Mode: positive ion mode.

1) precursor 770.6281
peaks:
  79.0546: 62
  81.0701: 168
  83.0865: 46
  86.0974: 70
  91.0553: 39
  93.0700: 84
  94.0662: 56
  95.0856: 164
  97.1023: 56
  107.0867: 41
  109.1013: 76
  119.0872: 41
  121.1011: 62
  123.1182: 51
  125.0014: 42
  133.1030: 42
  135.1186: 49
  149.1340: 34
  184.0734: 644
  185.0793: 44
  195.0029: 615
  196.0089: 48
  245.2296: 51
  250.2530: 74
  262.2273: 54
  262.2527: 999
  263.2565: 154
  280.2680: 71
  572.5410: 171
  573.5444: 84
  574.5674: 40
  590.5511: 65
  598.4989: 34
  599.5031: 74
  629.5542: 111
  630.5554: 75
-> Small ions: 121.1011 C9H13+, 109.1013 C8H13+, 95.0856 C7H11+, 93.0700 C7H9+, 86.0974 C5H12N+, 81.0701 C6H9+, 79.0546 C6H7+. Elutes at 312 s.

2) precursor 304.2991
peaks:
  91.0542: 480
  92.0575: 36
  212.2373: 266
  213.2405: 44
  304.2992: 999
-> Tentatively Benzododecinium, CCCCCCCCCCCC[N+](C)(C)Cc1ccccc1 or a related isomer (C21H38N, [M]+). Confidence 0.67. Elutes at 311 s.
Chance of each structure for C21H38N [M]+: Benzododecinium, CCCCCCCCCCCC[N+](C)(C)Cc1ccccc1 (0.67); other (0.33)
Peaks: 91.0542 C7H7+; 212.2373 C14H30N+ (C7H8 lost); 304.2992 C21H38N+ precursor

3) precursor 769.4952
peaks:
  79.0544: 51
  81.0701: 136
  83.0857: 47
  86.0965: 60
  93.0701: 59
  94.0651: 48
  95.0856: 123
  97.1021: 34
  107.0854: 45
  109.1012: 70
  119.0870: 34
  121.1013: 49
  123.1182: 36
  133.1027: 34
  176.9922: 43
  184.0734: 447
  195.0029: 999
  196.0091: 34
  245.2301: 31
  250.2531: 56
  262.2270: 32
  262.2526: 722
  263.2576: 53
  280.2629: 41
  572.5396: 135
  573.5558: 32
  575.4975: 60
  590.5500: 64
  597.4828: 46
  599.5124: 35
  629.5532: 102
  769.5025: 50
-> Small ions: 109.1012 C8H13+, 95.0856 C7H11+, 93.0701 C7H9+, 86.0965 C5H12N+, 81.0701 C6H9+, 79.0544 C6H7+. Elutes at 313 s.

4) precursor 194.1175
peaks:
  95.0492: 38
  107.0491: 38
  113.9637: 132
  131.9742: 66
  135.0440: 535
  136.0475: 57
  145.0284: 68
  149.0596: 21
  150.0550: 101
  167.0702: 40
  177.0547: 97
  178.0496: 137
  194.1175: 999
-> C11H16NO2+; most likely C11H15NO2 as [M+H]+. No structure assigned. Confidence 0.72. Elutes at 311 s.
Peaks: 95.0492 C6H7O+ (C5H9NO lost); 107.0491 C7H7O+ (C4H9NO lost); 135.0440 C8H7O2+ (C3H9N lost); 150.0550 C8H8NO2+ (C3H8 lost); 194.1175 C11H16NO2+ precursor

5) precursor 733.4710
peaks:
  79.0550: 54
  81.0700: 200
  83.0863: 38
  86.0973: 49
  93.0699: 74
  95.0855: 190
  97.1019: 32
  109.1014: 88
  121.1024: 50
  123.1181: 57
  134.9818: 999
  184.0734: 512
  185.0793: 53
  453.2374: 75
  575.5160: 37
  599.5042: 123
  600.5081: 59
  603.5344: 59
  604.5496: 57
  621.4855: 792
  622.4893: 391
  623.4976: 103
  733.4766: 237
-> Small ions: 109.1014 C8H13+, 95.0855 C7H11+, 93.0699 C7H9+, 81.0700 C6H9+, 79.0550 C6H7+. Elutes at 311 s.

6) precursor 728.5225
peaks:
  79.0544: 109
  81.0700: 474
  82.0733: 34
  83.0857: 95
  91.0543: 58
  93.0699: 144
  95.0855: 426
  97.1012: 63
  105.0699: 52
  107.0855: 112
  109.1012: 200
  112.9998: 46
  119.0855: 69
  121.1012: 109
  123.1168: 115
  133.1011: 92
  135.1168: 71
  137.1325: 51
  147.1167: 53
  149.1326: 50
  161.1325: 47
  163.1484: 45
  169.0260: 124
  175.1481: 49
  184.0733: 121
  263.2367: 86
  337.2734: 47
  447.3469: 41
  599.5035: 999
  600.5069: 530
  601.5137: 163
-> Likely CCCCCC=CCC=CCCCCCCCC(=O)OCC(COP(=O)(O)OC)OC(=O)CCCCCCCC=CCC=CCCCCC or a close isomer (C40H71O8P, [M+NH4]+). Confidence 0.72. Elutes at 317 s.
Chance of each structure for C40H71O8P [M+NH4]+: CCCCCC=CCC=CCCCCCCCC(=O)OCC(COP(=O)(O)OC)OC(=O)CCCCCCCC=CCC=CCCCCC (0.72); CCC=CCC=CCC=CCCCCCCCCCC(=O)OC(COC(=O)CCCCCCCC=CCCCCCC)COP(=O)(O)OC (0.03); other (0.25)
Peaks: 79.0544 C6H7+; 81.0700 C6H9+; 83.0857 C6H11+; 91.0543 C7H7+; 93.0699 C7H9+; 95.0855 C7H11+; 97.1012 C7H13+; 105.0699 C8H9+; 107.0855 C8H11+; 109.1012 C8H13+; 112.9998 CH6O4P+; 119.0855 C9H11+; 121.1012 C9H13+; 123.1168 C9H15+; 133.1011 C10H13+; 135.1168 C10H15+; 137.1325 C10H17+; 147.1167 C11H15+; 149.1326 C11H17+; 161.1325 C12H17+; 163.1484 C12H19+; 169.0260 C4H10O5P+; 175.1481 C13H19+; 184.0733 C5H15NO4P+; 263.2367 C18H31O+; 337.2734 C21H37O3+; 447.3469 C28H47O4+; 599.5035 C39H67O4+

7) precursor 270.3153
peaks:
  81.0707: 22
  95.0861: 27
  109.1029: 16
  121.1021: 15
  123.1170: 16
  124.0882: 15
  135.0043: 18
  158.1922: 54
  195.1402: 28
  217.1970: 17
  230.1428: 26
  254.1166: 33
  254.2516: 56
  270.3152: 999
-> Tentative composition C18H40N+. Elutes at 304 s.

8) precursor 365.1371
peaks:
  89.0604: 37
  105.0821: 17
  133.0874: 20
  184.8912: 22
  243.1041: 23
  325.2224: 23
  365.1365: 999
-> Composition C20H22NaO5+; not identified further. Another ion of the same compound would help confirm this. Elutes at 318 s.

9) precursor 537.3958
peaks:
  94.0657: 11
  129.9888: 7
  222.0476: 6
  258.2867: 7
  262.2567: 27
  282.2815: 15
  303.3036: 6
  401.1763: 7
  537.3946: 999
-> Tentative composition C35H53O4+. A better scan would help confirm this. Elutes at 306 s.

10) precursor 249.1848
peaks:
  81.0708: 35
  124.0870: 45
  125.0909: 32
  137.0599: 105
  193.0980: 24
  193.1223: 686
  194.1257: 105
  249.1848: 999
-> [M+H]+ of C16H24O2; best candidate, uncertain: 3',5'-Bis(tert-butyl)-4'-hydroxyacetophenone, CC(=O)c1cc(C(C)(C)C)c(O)c(C(C)(C)C)c1. Confidence 0.70. Elutes at 312 s.
Chance of each structure for C16H24O2 [M+H]+: 3',5'-Bis(tert-butyl)-4'-hydroxyacetophenone, CC(=O)c1cc(C(C)(C)C)c(O)c(C(C)(C)C)c1 (0.70); methyl 3,5-ditert-butylbenzoate, COC(=O)c1cc(C(C)(C)C)cc(C(C)(C)C)c1 (0.06); 3,5-ditert-butyl-2-methoxybenzaldehyde, COc1c(C=O)cc(C(C)(C)C)cc1C(C)(C)C (0.04); other (0.20)
Peaks: 81.0708 C6H9+; 137.0599 C8H9O2+; 193.1223 C12H17O2+ (C4H8 lost); 249.1848 C16H25O2+ precursor

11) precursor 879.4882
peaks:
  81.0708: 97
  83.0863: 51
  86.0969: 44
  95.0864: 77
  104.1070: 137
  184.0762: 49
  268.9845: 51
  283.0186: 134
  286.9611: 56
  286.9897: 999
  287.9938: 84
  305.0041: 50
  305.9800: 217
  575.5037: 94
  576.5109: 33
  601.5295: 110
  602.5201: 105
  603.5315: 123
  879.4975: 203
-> Small ions: 104.1070 C5H14NO+, 95.0864 C7H11+, 83.0863 C6H11+, 81.0708 C6H9+. Elutes at 309 s.

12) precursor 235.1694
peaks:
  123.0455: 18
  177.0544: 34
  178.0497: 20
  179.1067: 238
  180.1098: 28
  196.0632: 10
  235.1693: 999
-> Composition C15H23O2+; not identified further. A better scan would help confirm this. Confidence 0.97. Elutes at 312 s.
Peaks: 179.1067 C11H15O2+ (C4H8 lost); 235.1693 C15H23O2+ precursor

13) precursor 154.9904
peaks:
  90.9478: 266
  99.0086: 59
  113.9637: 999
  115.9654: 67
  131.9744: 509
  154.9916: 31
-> Likely inorganic or metal-containing ion. Confidence 0.80. Elutes at 307 s.

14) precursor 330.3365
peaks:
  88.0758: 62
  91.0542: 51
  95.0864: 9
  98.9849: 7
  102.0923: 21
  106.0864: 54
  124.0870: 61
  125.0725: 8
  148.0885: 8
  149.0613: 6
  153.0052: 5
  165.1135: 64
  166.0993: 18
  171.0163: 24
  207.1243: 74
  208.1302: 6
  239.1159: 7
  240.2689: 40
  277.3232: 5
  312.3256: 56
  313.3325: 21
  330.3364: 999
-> Composition C20H44NO2+; not identified further. Elutes at 313 s.

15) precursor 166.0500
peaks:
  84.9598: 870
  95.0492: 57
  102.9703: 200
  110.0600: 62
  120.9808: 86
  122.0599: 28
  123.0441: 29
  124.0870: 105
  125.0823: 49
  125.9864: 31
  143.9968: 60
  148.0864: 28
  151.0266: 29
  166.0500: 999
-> Reads as calcium adduct ion (CaC2H12N3O3+). Confidence 0.59. Elutes at 302 s.

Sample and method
Organism or sample type: Zea mays with Bacillus subtilis
MS platform: Q-Exactive
Preparation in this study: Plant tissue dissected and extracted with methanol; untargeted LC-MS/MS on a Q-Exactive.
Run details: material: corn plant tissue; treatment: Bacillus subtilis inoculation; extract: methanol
Dataset: Corn-Bacillus Interaction V
